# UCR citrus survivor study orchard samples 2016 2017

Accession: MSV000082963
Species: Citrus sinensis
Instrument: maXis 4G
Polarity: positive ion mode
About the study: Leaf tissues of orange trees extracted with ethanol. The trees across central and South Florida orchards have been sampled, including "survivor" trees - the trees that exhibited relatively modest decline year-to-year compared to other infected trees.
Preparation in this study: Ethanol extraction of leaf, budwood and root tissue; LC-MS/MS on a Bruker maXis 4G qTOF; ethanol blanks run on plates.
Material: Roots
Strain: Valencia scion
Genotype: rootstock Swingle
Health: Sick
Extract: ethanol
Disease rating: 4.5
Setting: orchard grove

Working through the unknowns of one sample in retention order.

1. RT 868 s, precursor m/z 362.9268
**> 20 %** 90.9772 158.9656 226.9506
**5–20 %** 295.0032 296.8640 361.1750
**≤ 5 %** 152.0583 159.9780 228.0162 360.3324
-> Reads as inorganic or metal-containing ion.

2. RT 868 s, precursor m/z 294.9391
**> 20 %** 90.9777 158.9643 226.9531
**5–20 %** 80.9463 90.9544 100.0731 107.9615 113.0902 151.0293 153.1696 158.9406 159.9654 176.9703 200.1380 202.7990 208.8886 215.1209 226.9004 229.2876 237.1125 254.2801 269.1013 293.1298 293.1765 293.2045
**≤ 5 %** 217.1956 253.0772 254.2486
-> Reads as inorganic or metal-containing ion.

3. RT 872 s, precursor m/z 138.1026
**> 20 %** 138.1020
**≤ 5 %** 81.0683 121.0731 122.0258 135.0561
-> Likely formula C7H11N3 ([M+H]+, ion C7H12N3+).

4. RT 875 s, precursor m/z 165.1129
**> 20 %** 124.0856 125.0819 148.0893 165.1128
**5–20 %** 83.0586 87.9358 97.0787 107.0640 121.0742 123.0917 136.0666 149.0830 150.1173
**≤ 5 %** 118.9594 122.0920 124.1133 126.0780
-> The ion is C8H13N4+. This scan alone may not settle the call.

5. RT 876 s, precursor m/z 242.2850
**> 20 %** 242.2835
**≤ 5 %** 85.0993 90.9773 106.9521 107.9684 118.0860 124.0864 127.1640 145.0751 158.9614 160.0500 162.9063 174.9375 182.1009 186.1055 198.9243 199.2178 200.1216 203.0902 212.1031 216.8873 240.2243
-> The ion is C16H36N+. This scan alone may not settle the call.

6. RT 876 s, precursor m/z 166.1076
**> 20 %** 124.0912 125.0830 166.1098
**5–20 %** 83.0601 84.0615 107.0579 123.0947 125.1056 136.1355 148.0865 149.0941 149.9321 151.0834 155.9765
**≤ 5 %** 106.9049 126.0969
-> Ion formula probably C7H12N5+. This scan alone may not settle the call.

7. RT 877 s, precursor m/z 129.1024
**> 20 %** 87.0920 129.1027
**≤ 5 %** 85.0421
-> Precursor loses C2H2O to 87.0920. Likely formula C6H12N2O ([M+H]+, ion C6H13N2O+). This scan alone may not settle the call.

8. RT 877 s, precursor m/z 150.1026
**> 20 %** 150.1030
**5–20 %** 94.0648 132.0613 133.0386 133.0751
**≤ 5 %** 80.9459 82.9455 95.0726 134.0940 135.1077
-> Precursor loses NH3 to 133.0751. Peaks explained: 133.0751 C8H9N2+, 94.0648 C6H8N+. Ion formula probably C8H12N3+.

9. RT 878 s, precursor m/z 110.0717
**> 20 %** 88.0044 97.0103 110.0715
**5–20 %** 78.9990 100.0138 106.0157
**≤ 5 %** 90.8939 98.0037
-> The ion is C5H8N3+. This scan alone may not settle the call.

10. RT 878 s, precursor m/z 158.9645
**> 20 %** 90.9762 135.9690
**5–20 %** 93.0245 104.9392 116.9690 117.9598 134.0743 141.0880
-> Reads as inorganic or metal-containing ion.

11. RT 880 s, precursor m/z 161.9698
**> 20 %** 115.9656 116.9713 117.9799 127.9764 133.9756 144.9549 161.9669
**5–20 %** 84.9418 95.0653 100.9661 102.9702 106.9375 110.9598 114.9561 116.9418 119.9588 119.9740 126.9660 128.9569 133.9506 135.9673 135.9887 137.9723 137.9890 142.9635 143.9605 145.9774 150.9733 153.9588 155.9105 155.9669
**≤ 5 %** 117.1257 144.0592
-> Reads as inorganic or metal-containing ion.

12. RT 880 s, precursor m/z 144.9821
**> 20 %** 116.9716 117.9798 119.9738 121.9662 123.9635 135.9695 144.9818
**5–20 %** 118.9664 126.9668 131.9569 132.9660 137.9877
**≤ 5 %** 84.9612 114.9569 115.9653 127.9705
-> Reads as inorganic or metal-containing ion.

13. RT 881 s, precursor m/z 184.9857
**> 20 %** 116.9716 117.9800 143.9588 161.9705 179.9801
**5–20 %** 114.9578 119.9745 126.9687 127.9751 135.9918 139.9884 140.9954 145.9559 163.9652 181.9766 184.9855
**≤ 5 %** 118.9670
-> Reads as inorganic or metal-containing ion.

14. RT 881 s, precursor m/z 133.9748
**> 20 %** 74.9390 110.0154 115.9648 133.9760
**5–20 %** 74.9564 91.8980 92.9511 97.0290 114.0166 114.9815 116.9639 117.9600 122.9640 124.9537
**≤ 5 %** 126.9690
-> Reads as inorganic or metal-containing ion.

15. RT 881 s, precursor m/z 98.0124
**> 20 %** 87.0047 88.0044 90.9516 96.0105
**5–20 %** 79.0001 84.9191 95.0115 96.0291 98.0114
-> Ion formula probably C2H3F2O2+. The selected precursor is its M+1 isotope peak.

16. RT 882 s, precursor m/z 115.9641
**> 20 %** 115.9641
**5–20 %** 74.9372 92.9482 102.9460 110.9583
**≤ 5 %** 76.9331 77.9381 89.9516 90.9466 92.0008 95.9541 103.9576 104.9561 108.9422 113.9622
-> Reads as inorganic or metal-containing ion.
